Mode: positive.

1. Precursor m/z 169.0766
- 84.9594 ... 2
- 89.0386 ... 3 (C7H5+)
- 115.0545 ... 26 (C9H7+)
- 116.0576 ... 3
- 140.0491 ... 2 (C10H6N+)
- 141.0570 ... 3 (C10H7N+•)
- 169.0763 ... 100 (C11H9N2+ (precursor))
Annotation: [M+H]+ of C11H8N2; best candidate, uncertain: Norharman, c1ccc2c(c1)[nH]c1cnccc12. Class: Indoles and derivatives. Estimated probability 0.59. Retention time: 456 s.
Ranked candidates for C11H8N2 [M+H]+: Norharman, c1ccc2c(c1)[nH]c1cnccc12, p=0.59 | 5-Carboline, c1ccc2c(c1)[nH]c1ccncc12, p=0.05 | not listed, p=0.36

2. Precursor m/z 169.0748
- 115.0543 ... 26 (C9H7+)
- 116.0572 ... 3
- 142.0643 ... 2 (C10H8N+)
- 169.0762 ... 100 (C11H9N2+ (precursor))
Annotation: [M+H]+ of C11H8N2; best candidate, uncertain: Norharman, c1ccc2c(c1)[nH]c1cnccc12. Estimated probability 0.53. Retention time: 457 s.
Ranked candidates for C11H8N2 [M+H]+: Norharman, c1ccc2c(c1)[nH]c1cnccc12, p=0.53 | 5-Carboline, c1ccc2c(c1)[nH]c1ccncc12, p=0.04 | not listed, p=0.43

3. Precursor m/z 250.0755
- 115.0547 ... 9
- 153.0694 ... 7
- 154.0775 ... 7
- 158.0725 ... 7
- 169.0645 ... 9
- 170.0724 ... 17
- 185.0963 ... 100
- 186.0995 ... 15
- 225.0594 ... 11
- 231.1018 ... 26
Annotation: Reads as calcium adduct ion (CaC11H16NO3+). Estimated probability 0.57. Retention time: 736 s.

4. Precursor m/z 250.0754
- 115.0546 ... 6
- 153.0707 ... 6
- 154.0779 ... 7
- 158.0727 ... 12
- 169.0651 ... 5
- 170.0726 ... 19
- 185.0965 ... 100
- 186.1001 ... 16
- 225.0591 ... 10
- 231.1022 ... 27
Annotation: Reads as calcium adduct ion (CaC11H16NO3+). Estimated probability 0.57. Retention time: 738 s.

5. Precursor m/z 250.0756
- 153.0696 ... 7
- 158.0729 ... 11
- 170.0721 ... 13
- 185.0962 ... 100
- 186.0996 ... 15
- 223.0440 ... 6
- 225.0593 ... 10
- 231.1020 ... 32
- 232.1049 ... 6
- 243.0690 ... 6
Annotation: Reads as calcium adduct ion (CaC11H16NO3+). Estimated probability 0.57. Retention time: 741 s.

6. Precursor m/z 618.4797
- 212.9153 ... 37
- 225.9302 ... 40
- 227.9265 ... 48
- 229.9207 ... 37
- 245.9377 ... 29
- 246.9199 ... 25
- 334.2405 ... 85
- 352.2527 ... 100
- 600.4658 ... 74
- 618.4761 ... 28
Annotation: Ion formula probably C34H68NO6S+. A better scan would help confirm this. Retention time: 887 s.

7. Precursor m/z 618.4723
- 81.0696 ... 24 (C6H9+)
- 105.9956 ... 29 (C2H4NO2S+)
- 124.0057 ... 27 (C2H6NO3S+)
- 225.9310 ... 29
- 227.9266 ... 52
- 228.9111 ... 31
- 245.9364 ... 27
- 334.2416 ... 100 (C17H36NO3S+)
- 352.2530 ... 96 (C17H38NO4S+)
- 600.4655 ... 47 (C34H66NO5S+)
Annotation: [M+H]+ of C34H67NO6S; a weak lead is CCCCCCCCC=CCCCCC(O)C(=O)NC(CS(=O)(=O)O)C(O)CCCCCCCCCCCCCCC or something close to it. A better scan would help confirm this. Estimated probability 0.60. Retention time: 890 s.

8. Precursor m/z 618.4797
- 212.9165 ... 43
- 225.9308 ... 33
- 227.9262 ... 48
- 228.9100 ... 39
- 229.9223 ... 39
- 245.9376 ... 43
- 334.2420 ... 100 (C17H36NO3S+)
- 352.2529 ... 90 (C17H38NO4S+)
- 600.4641 ... 66 (C34H66NO5S+)
- 618.4777 ... 26 (C34H68NO6S+ (precursor))
Annotation: [M+H]+ of C34H67NO6S; a weak lead is CCCCCCCCC=CCCCCC(O)C(=O)NC(CS(=O)(=O)O)C(O)CCCCCCCCCCCCCCC or something close to it. Class: Fatty Acyls. A better scan would help confirm this. Estimated probability 0.70. Retention time: 895 s.

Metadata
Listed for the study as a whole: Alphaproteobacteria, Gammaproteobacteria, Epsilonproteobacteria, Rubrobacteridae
Acquired on: maXis
Run details: material: bacterial cells; extract: acetone extract of biomass; method: C18 reversed phase, positive ESI, maXis QToF
Project: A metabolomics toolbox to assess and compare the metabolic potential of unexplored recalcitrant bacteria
